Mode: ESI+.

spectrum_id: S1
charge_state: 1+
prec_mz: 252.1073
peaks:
- [69.034, 18, "C4H5O+"]
- [81.034, 20, "C5H5O+"]
- [90.056, 36, "C3H8NO2+"]
- [97.029, 26, "C5H5O2+"]
- [102.056, 50, "C4H8NO2+"]
- [144.066, 21, "C6H10NO3+"]
- [188.092, 35, "C8H14NO4+ loss of CH2O2 + H2O"]
- [206.082, 22]
- [216.087, 100, "C9H14NO5+ loss of 2 H2O"]
- [234.097, 92]
-> Best ion formula, uncertain: C9H18NO7+. RT = 2.2 min.
Ranked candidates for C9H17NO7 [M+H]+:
- CC(OC(C(N)C=O)C(O)C(O)CO)C(=O)O 0.15
- Muramic acid, CC(OC1C(N)C(O)OC(CO)C1O)C(=O)O 0.04
- not listed 0.81

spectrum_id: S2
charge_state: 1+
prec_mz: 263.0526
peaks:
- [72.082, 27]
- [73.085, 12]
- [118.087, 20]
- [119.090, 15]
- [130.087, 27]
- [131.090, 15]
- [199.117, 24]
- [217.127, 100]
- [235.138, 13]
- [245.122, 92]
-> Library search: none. No confident formula. By mass alone: 130.087 C6H12NO2+, 118.087 C5H12NO2+. RT = 2.2 min

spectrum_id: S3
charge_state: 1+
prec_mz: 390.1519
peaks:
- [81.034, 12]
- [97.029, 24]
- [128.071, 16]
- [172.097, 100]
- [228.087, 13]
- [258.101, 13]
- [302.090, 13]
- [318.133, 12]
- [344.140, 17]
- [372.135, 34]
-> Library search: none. No confident formula. By mass alone: 128.071 C6H10NO2+, 97.029 C5H5O2+, 81.034 C5H5O+. RT = 2.2 min

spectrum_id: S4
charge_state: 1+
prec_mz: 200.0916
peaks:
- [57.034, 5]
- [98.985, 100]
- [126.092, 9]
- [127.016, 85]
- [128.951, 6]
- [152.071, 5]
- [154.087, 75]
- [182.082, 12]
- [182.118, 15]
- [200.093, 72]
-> Ion C9H14NO4+, likely [M+H]+ of C9H13NO4; structure open. RT = 2.2 min

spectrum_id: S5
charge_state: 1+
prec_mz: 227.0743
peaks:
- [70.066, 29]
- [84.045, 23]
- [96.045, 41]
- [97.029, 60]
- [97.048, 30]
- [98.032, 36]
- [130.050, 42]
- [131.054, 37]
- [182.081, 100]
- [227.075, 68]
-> Ion formula C10H12NO5+; adduct and structure open. The selected precursor is its M+1 isotope peak. RT = 2.2 min

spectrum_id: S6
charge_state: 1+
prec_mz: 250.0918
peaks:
- [86.061, 18, "C4H8NO+"]
- [116.071, 27, "C5H10NO2+"]
- [144.066, 90, "C6H10NO3+"]
- [190.072, 23, "C7H12NO5+ loss of C2H4O2"]
- [196.098, 17]
- [202.108, 18]
- [204.088, 21, "C8H14NO5+ loss of CH2O2"]
- [214.108, 53]
- [232.119, 100]
- [250.094, 52, "precursor"]
-> Ion formula C9H16NO7+; adduct and structure open. RT = 2.2 min

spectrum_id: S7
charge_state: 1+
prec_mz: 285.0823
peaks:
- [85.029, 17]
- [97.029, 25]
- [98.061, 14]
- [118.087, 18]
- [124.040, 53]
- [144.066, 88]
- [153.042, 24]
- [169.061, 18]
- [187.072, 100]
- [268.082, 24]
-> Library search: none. Ranked ion formulas (unconfirmed): C10H13N4O6+ (score 0.10, explains 85%). Mass differences fit C5H8O4 to 153.042. By mass alone: 144.066 C6H10NO3+, 124.040 C6H6NO2+, 98.061 C5H8NO+, 85.029 C4H5O2+. RT = 2.2 min

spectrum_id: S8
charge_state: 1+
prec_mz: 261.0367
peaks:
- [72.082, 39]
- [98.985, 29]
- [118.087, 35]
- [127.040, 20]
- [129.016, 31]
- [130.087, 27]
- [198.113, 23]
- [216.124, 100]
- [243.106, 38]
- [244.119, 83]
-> Best ion formula, uncertain: C6H14O9P+. Much of the strong signal is not assigned to this ion. RT = 2.2 min

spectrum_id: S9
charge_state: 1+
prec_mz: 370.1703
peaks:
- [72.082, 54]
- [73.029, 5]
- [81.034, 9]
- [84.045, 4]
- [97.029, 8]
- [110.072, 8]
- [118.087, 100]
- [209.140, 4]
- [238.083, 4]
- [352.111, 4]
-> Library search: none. Ranked ion formulas (unconfirmed): C14H28NO10+ (score 0.74, explains 67%). Assuming C14H28NO10+: peaks explained: 209.140 C9H21O5+, 97.029 C5H5O2+, 81.034 C5H5O+, 73.029 C3H5O2+. RT = 2.2 min

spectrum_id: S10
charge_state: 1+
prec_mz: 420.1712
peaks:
- [72.082, 52, "C4H10N+"]
- [114.055, 19, "C5H8NO2+"]
- [118.087, 100, "C5H12NO2+"]
- [126.055, 22, "C6H8NO2+"]
- [258.097, 37]
- [322.989, 24]
- [336.155, 28]
- [348.154, 33]
- [366.166, 21]
- [402.144, 34]
-> Best ion formula, uncertain: C14H30NO13+. Another ion of the same compound would help confirm this. RT = 2.2 min

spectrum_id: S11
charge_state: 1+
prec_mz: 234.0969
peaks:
- [72.082, 27, "C4H10N+"]
- [90.056, 45, "C3H8NO2+"]
- [97.029, 45, "C5H5O2+"]
- [126.055, 32, "C6H8NO2+"]
- [144.066, 67, "C6H10NO3+ loss of C3H6O3"]
- [188.092, 31, "C8H14NO4+ loss of CH2O2"]
- [198.077, 23, "C9H12NO4+ loss of 2 H2O"]
- [216.087, 48, "C9H14NO5+ loss of H2O"]
- [216.123, 100]
- [234.098, 53, "precursor"]
-> Ion formula C9H16NO6+; adduct and structure open. RT = 2.2 min

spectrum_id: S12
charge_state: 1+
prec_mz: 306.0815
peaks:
- [97.029, 73, "C5H5O2+"]
- [134.045, 34, "C4H8NO4+"]
- [144.030, 40, "C5H6NO4+"]
- [144.066, 34, "C6H10NO3+"]
- [162.040, 45, "C5H8NO5+"]
- [182.045, 35, "C8H8NO4+"]
- [196.061, 41, "C9H10NO4+"]
- [212.056, 61, "C9H10NO5+ loss of C2H6O4"]
- [260.077, 100, "C10H14NO7+ loss of CH2O2"]
- [288.106, 65]
-> Best ion formula, uncertain: C11H16NO9+. RT = 2.2 min

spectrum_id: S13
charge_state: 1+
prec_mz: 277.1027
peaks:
- [84.045, 43, "C4H6NO+"]
- [97.029, 21, "C5H5O2+"]
- [102.056, 41, "C4H8NO2+"]
- [130.050, 72, "C5H8NO3+"]
- [148.061, 93, "C5H10NO4+"]
- [214.072, 16, "C9H12NO5+ loss of CH5NO2"]
- [232.119, 17]
- [242.103, 44]
- [260.078, 18, "C10H14NO7+ loss of NH3"]
- [260.113, 100]
-> Ion formula C10H17N2O7+; adduct and structure open. RT = 2.2 min

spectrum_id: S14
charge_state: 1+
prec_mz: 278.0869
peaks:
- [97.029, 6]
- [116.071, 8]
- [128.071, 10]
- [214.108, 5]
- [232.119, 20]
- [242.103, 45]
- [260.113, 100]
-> Best ion formula, uncertain: C10H16NO8+. Much of the strong signal is not assigned to this ion. RT = 2.2 min

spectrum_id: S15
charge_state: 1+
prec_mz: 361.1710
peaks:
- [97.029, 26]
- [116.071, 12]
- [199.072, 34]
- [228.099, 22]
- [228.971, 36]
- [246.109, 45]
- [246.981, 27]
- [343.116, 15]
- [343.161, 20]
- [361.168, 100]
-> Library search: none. No confident formula. Mass differences fit H2O to 343.161. By mass alone: 116.071 C5H10NO2+, 97.029 C5H5O2+. RT = 2.2 min

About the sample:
Source given for the study: cereal vinegar sediment (food)
Instrument: Q Exactive HF-X
Preparation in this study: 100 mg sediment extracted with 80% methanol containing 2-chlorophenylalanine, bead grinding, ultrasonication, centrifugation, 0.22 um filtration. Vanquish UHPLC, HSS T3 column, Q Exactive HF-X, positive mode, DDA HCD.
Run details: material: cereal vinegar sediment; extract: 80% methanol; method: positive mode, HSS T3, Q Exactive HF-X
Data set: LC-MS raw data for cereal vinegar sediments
